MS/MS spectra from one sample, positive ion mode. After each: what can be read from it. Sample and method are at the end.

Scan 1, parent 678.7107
678.712; 999 [C45H92NO2+ precursor] | 300.289; 128 [C18H38NO2+]
660.661; 100 | 282.279; 86 [C18H36NO+]
264.268; 76 [C18H34N+] | 265.253; 44 [C18H33O+]
396.419; 41 [C26H54NO+] | 366.373; 34 [C24H48NO+]
661.662; 30 | 352.390; 28
334.346; 19 [C23H44N+] | 301.293; 16
328.320; 15 [C20H42NO2+] | 370.367; 13 [C23H48NO2+]
310.310; 12 [C20H40NO+] | 292.300; 11 [C20H38N+]
109.101; 11 [C8H13+] | 283.282; 11
95.085; 10 [C7H11+] | 252.268; 10 [C17H34N+]
397.423; 8 | 642.658; 8
Annotation: Ion formula probably C45H92NO2+. A better scan would help confirm this. Confidence 0.71. It comes off at 1553 s.

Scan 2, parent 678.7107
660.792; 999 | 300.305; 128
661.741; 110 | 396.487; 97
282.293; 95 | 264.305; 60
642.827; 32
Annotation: Ion formula probably C45H92NO2+. A better scan would help confirm this. It comes off at 1553 s.

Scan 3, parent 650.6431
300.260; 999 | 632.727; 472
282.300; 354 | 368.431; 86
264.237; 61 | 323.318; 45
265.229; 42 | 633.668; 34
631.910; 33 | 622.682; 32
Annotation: The ion is C42H84NO3+. A better scan would help confirm this. It comes off at 1554 s.

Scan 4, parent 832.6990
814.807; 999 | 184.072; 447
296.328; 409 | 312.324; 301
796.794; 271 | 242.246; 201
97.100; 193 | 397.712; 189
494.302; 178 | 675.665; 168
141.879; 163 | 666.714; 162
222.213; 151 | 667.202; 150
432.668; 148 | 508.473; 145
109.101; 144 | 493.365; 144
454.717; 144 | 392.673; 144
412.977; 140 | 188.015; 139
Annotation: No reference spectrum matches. Formula: undetermined. Small ions: 109.101 C8H13+, 97.100 C7H13+. It comes off at 1555 s.

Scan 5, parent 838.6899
573.545; 999 [C35H73O5+] | 821.711; 478
820.802; 440 | 565.495; 165 [C39H65O2+]
594.653; 119 [C40H84NO+] | 543.483; 99
575.593; 81 | 569.554; 80
539.538; 61 [C35H71O3+] | 803.731; 60
519.444; 58 | 571.503; 54
567.483; 49
Annotation: Ion formula probably C53H92NO6+. It comes off at 1556 s.

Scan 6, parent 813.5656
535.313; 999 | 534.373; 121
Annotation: Ion formula probably C53H73N4O3+. A better scan would help confirm this. It comes off at 1557 s.

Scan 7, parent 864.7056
599.549; 999 | 847.693; 650
565.494; 202 | 569.505; 179 [C42H65+]
601.561; 101 | 829.736; 98
567.503; 97 | 545.525; 89 [C37H69O2+]
597.561; 43 [C41H73O2+] | 571.560; 33
Annotation: Ion formula probably C55H94NO6+. Confidence 0.86. It comes off at 1558 s.

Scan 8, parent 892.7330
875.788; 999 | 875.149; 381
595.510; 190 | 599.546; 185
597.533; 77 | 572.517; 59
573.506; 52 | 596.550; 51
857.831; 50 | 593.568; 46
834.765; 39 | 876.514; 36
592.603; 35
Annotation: The ion is C57H98NO6+. A better scan would help confirm this. Some main peaks are unassigned, so the spectrum may be mixed. It comes off at 1561 s.

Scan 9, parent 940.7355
621.538; 999 [C46H69+] | 923.800; 623
619.531; 615 [C42H69NO2+•] | 595.551; 173
922.831; 160 | 647.582; 152 [C41H77NO4+•]
645.563; 95 | 905.911; 72
643.618; 66 [C47H79+] | 337.333; 63
623.598; 51 | 335.260; 45
311.254; 39 | 361.391; 38
285.156; 37 | 921.962; 33
267.222; 32 | 669.580; 31
Annotation: Ion formula probably C61H98NO6+. Likely class: Glycerolipids. Confidence 0.74. It comes off at 1561 s.

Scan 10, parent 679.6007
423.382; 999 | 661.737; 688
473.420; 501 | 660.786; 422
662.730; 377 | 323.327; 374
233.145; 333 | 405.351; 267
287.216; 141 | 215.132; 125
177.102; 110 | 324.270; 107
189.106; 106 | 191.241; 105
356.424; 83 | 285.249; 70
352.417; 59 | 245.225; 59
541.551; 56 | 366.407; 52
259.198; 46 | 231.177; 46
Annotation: Ion formula probably C46H79O3+. A better scan would help confirm this. It comes off at 1563 s.

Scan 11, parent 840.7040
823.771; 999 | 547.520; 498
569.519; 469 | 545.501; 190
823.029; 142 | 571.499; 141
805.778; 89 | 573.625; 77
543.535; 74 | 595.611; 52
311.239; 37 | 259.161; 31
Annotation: Ion formula probably C53H94NO6+. It comes off at 1565 s.

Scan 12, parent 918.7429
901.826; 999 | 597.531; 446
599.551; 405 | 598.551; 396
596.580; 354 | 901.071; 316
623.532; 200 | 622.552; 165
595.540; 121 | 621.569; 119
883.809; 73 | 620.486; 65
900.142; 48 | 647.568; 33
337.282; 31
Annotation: Ion formula probably C59H98NO6+. The selected precursor is its M+2 isotope peak. It comes off at 1565 s.

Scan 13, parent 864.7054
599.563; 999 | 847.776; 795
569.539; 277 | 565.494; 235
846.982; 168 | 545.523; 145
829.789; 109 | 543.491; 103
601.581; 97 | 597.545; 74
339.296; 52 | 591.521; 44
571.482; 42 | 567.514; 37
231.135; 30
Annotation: Ion formula probably C55H94NO6+. A better scan would help confirm this. It comes off at 1567 s.

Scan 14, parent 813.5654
536.317; 999 [C39H40N2+•] | 535.332; 756
547.488; 372 | 797.750; 344
543.452; 133 | 796.940; 116
521.494; 91 | 545.477; 78 [C33H61N4O2+]
534.333; 67 | 493.445; 54 [C29H57N4O2+]
537.034; 43 | 779.744; 42
569.452; 41 | 495.510; 30
Annotation: C53H73N4O3+; most likely C53H72N4O3 as [M+H]+. No structure assigned. A better scan would help confirm this. Confidence 0.77. It comes off at 1567 s.
Ranked candidates for C53H72N4O3 [M+H]+: C=CC1=C(C)C2=NC1=CC1=NC(=CC3=C(C)C4=C(O)CC(=C5NC(=C2)C(C)C5CCC(=O)OCC=C(C)CCCC(C)CCCC(C)CCCC(C)C)C4=N3)C(CC)=C1C, p=0.33 | none of these, p=0.67

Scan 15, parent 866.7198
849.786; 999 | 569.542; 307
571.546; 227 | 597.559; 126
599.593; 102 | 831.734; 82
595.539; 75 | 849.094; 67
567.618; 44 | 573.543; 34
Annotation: Ion formula probably C55H96NO6+. Some main peaks are unassigned, so the spectrum may be mixed. It comes off at 1569 s.

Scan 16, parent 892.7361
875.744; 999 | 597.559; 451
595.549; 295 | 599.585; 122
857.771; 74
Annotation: Ion formula probably C57H98NO6+. A better scan would help confirm this. It comes off at 1570 s.

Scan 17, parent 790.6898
519.462; 999 [C30H63O6+] | 547.487; 720
773.706; 326 | 559.496; 119 [C36H65NO3+•]
533.454; 91 [C34H61O4+] | 531.440; 76 [C34H59O4+]
773.044; 73 | 495.469; 53
755.588; 42
Annotation: C49H92NO6+; most likely C49H88O6 as [M+NH4]+. No structure assigned. Likely class: Glycerolipids. A better scan would help confirm this. Confidence 0.92. It comes off at 1572 s.

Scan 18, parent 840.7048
823.705; 999 [C53H93NO5+•] | 519.438; 310 [C33H59O4+]
567.456; 253 | 545.487; 245
547.503; 221 | 573.490; 206
569.476; 174 [C34H65O6+] | 571.484; 126
822.926; 114 | 805.755; 99
597.594; 62 [C42H77O+] | 543.514; 58 [C37H67O2+]
521.562; 53 [C36H73O+] | 541.470; 47
559.521; 42 [C41H67+] | 599.529; 33
595.458; 32 | 824.423; 31
Annotation: Ion formula probably C53H94NO6+. Likely class: Glycerolipids. Confidence 0.84. It comes off at 1574 s.

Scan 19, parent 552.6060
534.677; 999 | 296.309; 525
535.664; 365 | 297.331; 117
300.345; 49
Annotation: Ion formula probably C37H78NO+. A better scan would help confirm this. It comes off at 1576 s.

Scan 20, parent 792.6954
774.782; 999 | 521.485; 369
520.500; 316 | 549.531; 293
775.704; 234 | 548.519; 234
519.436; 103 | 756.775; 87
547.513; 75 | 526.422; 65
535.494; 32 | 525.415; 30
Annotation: The ion is C49H92NO6+. The selected precursor is its M+2 isotope peak. It comes off at 1577 s.

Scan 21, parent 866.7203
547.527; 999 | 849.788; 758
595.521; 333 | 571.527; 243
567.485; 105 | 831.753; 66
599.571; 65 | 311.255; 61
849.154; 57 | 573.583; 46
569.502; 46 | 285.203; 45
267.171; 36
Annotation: Ion formula probably C55H96NO6+. A better scan would help confirm this. It comes off at 1578 s.

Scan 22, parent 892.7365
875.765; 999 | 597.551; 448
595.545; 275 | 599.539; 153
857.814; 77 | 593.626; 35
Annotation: Ion formula probably C57H98NO6+. Some main peaks are unassigned, so the spectrum may be mixed. It comes off at 1580 s.

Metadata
Source given for the study: soil microbial community
Mass spectrometer: LTQ Orbitrap Velos Pro
Preparation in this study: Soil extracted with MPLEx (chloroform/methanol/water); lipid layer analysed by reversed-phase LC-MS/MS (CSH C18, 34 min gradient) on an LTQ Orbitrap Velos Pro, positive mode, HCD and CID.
Run details: time: 90 min after wet-up; material: arid grassland soil; method: LC-MS/MS positive mode, reversed-phase lipidomics; treatment: rewetting with water to 19% gravimetric water
Study: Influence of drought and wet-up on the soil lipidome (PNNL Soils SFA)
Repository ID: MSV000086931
